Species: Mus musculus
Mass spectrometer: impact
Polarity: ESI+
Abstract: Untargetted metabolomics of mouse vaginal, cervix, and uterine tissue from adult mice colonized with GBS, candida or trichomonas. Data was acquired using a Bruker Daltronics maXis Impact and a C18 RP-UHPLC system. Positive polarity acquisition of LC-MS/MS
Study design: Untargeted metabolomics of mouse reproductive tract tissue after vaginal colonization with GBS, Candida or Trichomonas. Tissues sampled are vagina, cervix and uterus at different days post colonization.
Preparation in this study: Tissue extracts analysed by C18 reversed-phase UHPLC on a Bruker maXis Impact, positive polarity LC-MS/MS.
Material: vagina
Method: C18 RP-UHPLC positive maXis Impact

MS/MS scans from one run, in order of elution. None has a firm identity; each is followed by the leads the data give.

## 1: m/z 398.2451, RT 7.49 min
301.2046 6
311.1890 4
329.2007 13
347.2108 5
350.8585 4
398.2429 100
The ion is C26H33NNaO+. This ion alone may not settle the call.

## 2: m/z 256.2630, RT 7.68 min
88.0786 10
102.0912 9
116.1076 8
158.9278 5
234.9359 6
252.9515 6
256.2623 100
The ion is C16H34NO+.

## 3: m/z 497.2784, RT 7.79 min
158.9617 2
322.3487 2
385.1545 2 C16H25N4O5S+ (loss of C8H16)
402.8489 2
441.2181 23 C20H33N4O5S+ (loss of C4H8)
442.2186 10
443.2262 2
497.2787 100 C24H41N4O5S+ precursor
Tentatively Cc1c(C)c(S(=O)(=O)NC(N)=NCCCC(N)C(=O)OC(C)(C)C)c(C)c2c1OC(C)(C)CC2 (C24H40N4O5S, [M+H]+). A better scan would help confirm this. (p = 0.53).
Structure candidates for C24H40N4O5S [M+H]+, most likely first: Cc1c(C)c(S(=O)(=O)NC(N)=NCCCC(N)C(=O)OC(C)(C)C)c(C)c2c1OC(C)(C)CC2 (53%) | something else (47%)

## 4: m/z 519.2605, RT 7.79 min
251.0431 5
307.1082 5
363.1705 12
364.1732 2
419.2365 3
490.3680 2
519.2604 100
Ion formula probably C32H36N2NaO3+. This ion alone may not settle the call. (p = 0.73)

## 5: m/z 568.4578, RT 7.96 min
81.0716 3
102.0918 7 C5H12NO+
123.1167 23 C9H15+
311.2935 22 C20H39O2+
312.2966 6
368.3516 100 C23H46NO2+
369.3542 35
370.3550 3
394.3683 4 C25H48NO2+ (loss of C8H14O4)
417.3156 3
425.3120 4
426.3179 6 C24H44NO5+ (loss of C9H18O)
426.8233 3
568.4573 37 C33H62NO6+ precursor
Likely formula C33H61NO6 ([M+H]+, ion C33H62NO6+). (p = 0.88).
Structure candidates for C33H61NO6 [M+H]+, most likely first: CCCCCCCCCCCCCCCCCC(=O)OCCN1C(C)(C)CC(OC(=O)CCC(=O)O)CC1(C)C (in silico) (22%) | something else (78%)

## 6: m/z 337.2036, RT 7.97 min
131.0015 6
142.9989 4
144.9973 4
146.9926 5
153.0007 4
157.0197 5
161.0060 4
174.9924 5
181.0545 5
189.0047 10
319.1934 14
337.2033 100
Ion formula probably C19H30ClN2O+. A better scan would help confirm this.

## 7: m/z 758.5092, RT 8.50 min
86.1004 2
184.0327 3
184.0727 100 C5H15NO4P+
185.0772 4
577.5186 3
758.5116 55 C44H73NO7P+ precursor
Likely the lipid PC 36:7 (C44H74NO8P, [M+H-H2O]+). (p = 0.81)

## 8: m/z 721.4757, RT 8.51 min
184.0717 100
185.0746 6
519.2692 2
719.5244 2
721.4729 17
Ion formula probably C36H70N2O10P+. (p = 0.64)

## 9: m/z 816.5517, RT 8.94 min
184.0722 100 C5H15NO4P+
185.0754 6
207.9967 3
816.5520 11 C47H79NO8P+ precursor
Ion formula probably C47H79NO8P+. A better scan would help confirm this. (p = 0.73)

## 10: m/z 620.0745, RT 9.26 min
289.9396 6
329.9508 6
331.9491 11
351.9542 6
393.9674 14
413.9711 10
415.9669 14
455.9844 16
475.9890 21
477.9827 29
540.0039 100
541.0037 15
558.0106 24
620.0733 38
Likely inorganic or metal-containing ion. (p = 0.80)

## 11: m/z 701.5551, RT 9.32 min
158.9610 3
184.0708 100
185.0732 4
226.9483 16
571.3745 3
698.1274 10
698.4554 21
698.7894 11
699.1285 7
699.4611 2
The ion is C39H78N2O6P+. A better scan would help confirm this. Some main peaks are unassigned, so the spectrum may be mixed.

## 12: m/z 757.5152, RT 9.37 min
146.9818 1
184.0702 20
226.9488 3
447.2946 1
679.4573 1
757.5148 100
Tentatively the lipid PS O-34:5 (C40H70NO9P, [M+NH4]+). A better scan would help confirm this. (p = 0.52)

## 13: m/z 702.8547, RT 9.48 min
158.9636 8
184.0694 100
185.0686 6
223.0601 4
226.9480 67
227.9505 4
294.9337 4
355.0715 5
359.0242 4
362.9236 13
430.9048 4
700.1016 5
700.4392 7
Likely salt cluster ion: C7H14O21P2Na9+. A better scan would help confirm this. (p = 0.80)

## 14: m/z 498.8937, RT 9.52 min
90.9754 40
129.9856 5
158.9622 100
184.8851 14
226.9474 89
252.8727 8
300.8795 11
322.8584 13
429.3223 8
Likely inorganic or metal-containing ion. (p = 0.80)

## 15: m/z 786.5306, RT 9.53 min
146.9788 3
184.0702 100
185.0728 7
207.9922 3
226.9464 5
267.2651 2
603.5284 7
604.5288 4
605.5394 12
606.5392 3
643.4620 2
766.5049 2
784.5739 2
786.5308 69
Ion formula probably C42H77NO10P+.

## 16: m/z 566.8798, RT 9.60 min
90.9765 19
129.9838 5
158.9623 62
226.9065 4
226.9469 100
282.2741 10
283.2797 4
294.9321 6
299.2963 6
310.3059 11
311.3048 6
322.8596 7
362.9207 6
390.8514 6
Likely inorganic or metal-containing ion. (p = 0.80)

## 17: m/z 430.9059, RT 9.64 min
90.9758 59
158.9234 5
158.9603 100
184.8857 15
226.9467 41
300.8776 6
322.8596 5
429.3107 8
Likely inorganic or metal-containing ion. (p = 0.80)

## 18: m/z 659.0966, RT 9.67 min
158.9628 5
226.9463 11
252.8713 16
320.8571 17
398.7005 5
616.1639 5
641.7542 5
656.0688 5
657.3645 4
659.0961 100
Likely inorganic or metal-containing ion. A better scan would help confirm this. (p = 0.75)

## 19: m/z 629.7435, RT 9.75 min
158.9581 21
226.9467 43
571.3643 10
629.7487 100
Likely inorganic or metal-containing ion. A better scan would help confirm this. (p = 0.78)

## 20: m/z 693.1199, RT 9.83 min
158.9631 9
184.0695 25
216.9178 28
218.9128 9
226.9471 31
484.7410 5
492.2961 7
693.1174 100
Likely inorganic or metal-containing ion. (p = 0.80)

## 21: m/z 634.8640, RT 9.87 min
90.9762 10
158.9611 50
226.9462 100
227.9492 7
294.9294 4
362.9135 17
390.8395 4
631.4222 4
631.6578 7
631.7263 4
Likely inorganic or metal-containing ion. (p = 0.80)

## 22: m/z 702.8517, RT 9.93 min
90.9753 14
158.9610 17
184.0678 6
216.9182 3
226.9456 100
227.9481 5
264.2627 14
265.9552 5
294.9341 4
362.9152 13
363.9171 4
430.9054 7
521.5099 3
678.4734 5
Likely salt cluster ion: C7H14O21P2Na9+. (p = 0.82)

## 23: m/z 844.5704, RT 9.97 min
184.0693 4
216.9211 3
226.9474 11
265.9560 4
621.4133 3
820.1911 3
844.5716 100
Ion formula probably C45H83NO11P+. A better scan would help confirm this.

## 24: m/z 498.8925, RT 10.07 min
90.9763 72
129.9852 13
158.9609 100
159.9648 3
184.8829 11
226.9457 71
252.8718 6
Likely inorganic or metal-containing ion. (p = 0.80)

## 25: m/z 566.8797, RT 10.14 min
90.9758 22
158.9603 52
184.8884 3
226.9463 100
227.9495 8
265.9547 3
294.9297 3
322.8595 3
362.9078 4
Likely inorganic or metal-containing ion. (p = 0.80)

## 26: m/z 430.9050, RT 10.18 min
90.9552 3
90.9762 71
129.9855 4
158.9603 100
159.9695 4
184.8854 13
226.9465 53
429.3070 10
Likely inorganic or metal-containing ion. (p = 0.80)

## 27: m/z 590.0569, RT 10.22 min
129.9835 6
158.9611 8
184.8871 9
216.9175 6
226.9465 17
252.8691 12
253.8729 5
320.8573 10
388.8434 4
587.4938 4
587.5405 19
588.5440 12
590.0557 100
Likely inorganic or metal-containing ion. (p = 0.80)

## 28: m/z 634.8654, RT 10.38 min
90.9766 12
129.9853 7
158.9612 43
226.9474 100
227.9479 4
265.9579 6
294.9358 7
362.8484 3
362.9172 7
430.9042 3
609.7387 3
Likely inorganic or metal-containing ion. (p = 0.80)

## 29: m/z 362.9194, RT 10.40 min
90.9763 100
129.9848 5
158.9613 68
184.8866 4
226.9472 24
Likely inorganic or metal-containing ion. (p = 0.80)
